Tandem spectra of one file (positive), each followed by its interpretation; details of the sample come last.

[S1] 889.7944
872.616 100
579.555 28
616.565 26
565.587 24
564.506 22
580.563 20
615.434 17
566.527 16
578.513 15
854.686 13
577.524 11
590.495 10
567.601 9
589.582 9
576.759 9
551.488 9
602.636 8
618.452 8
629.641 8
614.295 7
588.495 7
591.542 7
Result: Composition C55H105N2O6+; not identified further. This ion alone may not settle the call. Retention 27.5 min.

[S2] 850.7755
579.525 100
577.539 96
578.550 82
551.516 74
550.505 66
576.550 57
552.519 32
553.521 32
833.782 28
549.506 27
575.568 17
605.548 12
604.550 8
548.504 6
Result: Composition C53H102NO6+; not identified further. The selected precursor is its M+2 isotope peak. Retention 27.6 min.

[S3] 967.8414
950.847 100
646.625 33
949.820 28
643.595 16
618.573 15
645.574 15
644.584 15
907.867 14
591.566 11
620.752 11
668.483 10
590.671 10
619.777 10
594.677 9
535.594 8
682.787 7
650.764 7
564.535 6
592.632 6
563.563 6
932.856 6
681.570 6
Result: Ion formula probably C61H111N2O6+. This ion alone may not settle the call. Retention 27.8 min.

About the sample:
Species: Homo sapiens
Acquired on: LTQ Orbitrap Velos
Time: 24 h post infection
Treatment: Zika virus infection
Material: cultured cells (lipid extract)
Strain: Huh7 cell line
Method: positive ion mode lipidomics, LC-MS/MS
Title: A global lipid map defines a network essential for Zika virus replication
Keywords: lipidomics, Zika virus
